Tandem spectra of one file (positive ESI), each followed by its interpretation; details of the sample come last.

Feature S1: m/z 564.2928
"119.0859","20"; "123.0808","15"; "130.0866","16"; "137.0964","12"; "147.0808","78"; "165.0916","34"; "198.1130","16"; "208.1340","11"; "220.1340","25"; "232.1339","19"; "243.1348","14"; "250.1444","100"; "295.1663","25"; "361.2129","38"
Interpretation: Mass differences fit C8H13NO5 to 361.2129. Fragments with one fitting formula: 130.0866 C6H12NO2+, 123.0808 C8H11O+, 119.0859 C9H11+. Ranked ion formulas (unconfirmed): C26H47NO10P+, score 0.35; C28H42N3O9+, score 0.18; C31H43NNaO7+, score 0.10. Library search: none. RT 315 s.

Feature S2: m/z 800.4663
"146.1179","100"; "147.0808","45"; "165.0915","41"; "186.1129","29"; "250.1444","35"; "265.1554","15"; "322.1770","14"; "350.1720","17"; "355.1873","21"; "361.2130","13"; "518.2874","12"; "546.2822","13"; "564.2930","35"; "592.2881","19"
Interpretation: Fragments with one fitting formula: 146.1179 C7H16NO2+. Formula: undetermined. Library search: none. RT 315 s.

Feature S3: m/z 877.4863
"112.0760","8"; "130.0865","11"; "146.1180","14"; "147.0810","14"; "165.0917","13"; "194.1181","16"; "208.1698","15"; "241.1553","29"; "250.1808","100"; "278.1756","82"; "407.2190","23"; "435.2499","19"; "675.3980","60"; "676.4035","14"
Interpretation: Fragments with one fitting formula: 165.0917 C10H13O2+, 146.1180 C7H16NO2+, 130.0865 C6H12NO2+. Formula: undetermined. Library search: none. RT 316 s.

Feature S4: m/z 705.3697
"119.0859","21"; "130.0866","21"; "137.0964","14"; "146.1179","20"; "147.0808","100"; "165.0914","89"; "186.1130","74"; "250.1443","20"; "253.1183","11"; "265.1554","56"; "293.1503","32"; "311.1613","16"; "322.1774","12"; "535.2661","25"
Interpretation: Fragments with one fitting formula: 146.1179 C7H16NO2+, 130.0866 C6H12NO2+, 119.0859 C9H11+. Formula: undetermined. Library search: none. RT 320 s.

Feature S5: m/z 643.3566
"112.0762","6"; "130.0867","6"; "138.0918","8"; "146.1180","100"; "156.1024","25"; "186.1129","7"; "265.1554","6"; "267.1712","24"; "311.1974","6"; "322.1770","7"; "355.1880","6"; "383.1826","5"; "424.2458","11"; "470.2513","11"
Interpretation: Fragments with one fitting formula: 156.1024 C8H14NO2+, 146.1180 C7H16NO2+, 138.0918 C8H12NO+. Formula: undetermined. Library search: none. RT 323 s.

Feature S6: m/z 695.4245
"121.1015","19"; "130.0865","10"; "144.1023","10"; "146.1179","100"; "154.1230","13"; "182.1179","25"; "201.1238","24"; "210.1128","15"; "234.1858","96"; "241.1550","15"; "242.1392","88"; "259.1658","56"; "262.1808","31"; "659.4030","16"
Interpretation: Mass differences fit 2 H2O to 659.4030. Fragments with one fitting formula: 154.1230 C9H16NO+, 146.1179 C7H16NO2+, 121.1015 C9H13+. Formula: undetermined. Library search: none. RT 327 s.

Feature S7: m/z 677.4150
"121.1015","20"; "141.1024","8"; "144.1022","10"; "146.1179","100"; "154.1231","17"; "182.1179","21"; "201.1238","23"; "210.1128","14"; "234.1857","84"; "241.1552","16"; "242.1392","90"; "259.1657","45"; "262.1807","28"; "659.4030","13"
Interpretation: Mass differences fit H2O to 659.4030. Fragments with one fitting formula: 154.1231 C9H16NO+, 146.1179 C7H16NO2+, 121.1015 C9H13+. Ranked ion formulas (unconfirmed): C40H57N2O7+, score 0.18. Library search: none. RT 327 s.

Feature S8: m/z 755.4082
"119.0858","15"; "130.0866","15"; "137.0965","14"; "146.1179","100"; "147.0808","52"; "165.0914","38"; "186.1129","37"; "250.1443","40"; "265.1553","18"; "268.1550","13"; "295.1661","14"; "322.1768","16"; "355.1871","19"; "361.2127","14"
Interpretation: Fragments with one fitting formula: 146.1179 C7H16NO2+, 130.0866 C6H12NO2+, 119.0858 C9H11+. Formula: undetermined. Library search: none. RT 328 s.

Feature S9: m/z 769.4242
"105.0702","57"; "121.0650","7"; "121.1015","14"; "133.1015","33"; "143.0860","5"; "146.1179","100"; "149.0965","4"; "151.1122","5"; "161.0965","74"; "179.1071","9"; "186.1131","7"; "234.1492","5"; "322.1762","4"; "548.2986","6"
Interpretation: Fragments with one fitting formula: 146.1179 C7H16NO2+, 133.1015 C10H13+, 105.0702 C8H9+. Formula: undetermined. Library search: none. RT 328 s.

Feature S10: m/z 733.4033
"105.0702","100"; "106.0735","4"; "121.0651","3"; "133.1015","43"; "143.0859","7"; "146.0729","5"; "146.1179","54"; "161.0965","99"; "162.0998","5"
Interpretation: Fragments with one fitting formula: 146.1179 C7H16NO2+, 133.1015 C10H13+, 105.0702 C8H9+. Formula: undetermined. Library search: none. RT 328 s.

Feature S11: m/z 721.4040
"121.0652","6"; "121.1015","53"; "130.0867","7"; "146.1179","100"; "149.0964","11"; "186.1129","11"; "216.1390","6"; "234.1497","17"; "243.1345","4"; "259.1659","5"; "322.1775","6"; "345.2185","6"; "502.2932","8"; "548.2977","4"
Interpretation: Fragments with one fitting formula: 149.0964 C10H13O+, 146.1179 C7H16NO2+, 121.1015 C9H13+. Formula: undetermined. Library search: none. RT 329 s.

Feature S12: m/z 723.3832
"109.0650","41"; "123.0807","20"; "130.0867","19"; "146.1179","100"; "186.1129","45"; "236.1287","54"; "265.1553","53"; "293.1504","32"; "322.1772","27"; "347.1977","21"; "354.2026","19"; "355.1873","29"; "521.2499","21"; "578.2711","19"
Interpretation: Fragments with one fitting formula: 146.1179 C7H16NO2+, 123.0807 C8H11O+, 109.0650 C7H9O+. Ranked ion formulas (unconfirmed): C38H56N2NaO10+, score 0.09. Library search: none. RT 335 s.

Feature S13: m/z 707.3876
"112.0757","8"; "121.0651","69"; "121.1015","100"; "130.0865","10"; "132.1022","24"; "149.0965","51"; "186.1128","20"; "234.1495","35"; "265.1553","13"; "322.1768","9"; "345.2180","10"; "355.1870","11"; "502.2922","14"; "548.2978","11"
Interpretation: Fragments with one fitting formula: 149.0965 C10H13O+, 121.1015 C9H13+, 121.0651 C8H9O+. Formula: undetermined. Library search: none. RT 336 s.

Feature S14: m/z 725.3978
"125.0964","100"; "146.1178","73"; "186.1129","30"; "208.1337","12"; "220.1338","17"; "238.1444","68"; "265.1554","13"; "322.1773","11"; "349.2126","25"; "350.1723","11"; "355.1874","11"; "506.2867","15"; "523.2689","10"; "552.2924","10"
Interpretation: Fragments with one fitting formula: 146.1178 C7H16NO2+, 125.0964 C8H13O+. Formula: undetermined. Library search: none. RT 341 s.

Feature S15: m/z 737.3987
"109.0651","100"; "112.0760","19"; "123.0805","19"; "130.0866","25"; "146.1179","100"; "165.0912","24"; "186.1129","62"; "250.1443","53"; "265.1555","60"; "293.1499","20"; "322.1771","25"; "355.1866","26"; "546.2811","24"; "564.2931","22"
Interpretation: Fragments with one fitting formula: 146.1179 C7H16NO2+, 130.0866 C6H12NO2+, 109.0651 C7H9O+. Formula: undetermined. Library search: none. RT 362 s.

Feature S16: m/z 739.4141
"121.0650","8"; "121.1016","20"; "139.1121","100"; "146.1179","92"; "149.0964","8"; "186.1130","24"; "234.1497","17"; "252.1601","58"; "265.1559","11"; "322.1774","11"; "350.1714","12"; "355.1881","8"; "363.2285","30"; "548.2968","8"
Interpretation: Fragments with one fitting formula: 146.1179 C7H16NO2+, 139.1121 C9H15O+, 121.1016 C9H13+. Formula: undetermined. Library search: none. RT 369 s.

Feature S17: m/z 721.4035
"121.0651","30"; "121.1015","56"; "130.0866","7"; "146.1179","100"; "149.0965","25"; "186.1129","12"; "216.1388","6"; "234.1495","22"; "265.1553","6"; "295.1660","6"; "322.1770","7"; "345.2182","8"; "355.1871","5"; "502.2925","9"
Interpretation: Fragments with one fitting formula: 146.1179 C7H16NO2+, 121.1015 C9H13+, 121.0651 C8H9O+. Formula: undetermined. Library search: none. RT 370 s.

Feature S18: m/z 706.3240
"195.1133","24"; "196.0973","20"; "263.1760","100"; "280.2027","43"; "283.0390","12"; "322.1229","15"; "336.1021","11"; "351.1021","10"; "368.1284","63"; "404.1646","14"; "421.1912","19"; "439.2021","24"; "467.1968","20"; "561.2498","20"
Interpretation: Tentative composition C40H44N5O7+. Confidence 0.69. RT 370 s.

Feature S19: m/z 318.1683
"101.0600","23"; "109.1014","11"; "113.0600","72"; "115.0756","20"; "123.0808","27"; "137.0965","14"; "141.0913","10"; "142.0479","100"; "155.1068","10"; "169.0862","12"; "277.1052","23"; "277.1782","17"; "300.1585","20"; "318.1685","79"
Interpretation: Mass differences fit H2O to 300.1585. Ion C16H25NNaO4+, likely [M+Na]+ of C16H25NO4; structure open. Another ion of the same compound would help confirm this. Confidence 0.76. RT 371 s.

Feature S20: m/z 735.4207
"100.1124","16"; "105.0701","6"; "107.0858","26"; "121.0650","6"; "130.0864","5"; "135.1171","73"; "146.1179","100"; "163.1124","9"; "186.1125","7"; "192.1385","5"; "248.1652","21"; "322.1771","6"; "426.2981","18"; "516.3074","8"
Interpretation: Fragments with one fitting formula: 146.1179 C7H16NO2+, 135.1171 C10H15+, 107.0858 C8H11+. Formula: undetermined. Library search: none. RT 396 s.

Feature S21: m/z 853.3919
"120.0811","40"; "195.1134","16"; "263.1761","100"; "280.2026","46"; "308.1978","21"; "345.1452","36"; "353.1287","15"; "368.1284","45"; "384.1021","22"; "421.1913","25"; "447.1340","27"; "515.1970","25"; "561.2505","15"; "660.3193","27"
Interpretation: Fragments with one fitting formula: 120.0811 C8H10N+. Possible markers: 120.0811 (phenylalanine immonium). Formula: undetermined. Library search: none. RT 410 s.

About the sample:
Organism: Streptomyces sp.
MS platform: Q Exactive
Run details: extract: methanol; medium: ISP-2 agar; time: 14 days; method: C18 reversed phase, positive mode DDA, Q Exactive; material: culture extract
Title: 100 actinobacteria strains in ISP-2 media
Repository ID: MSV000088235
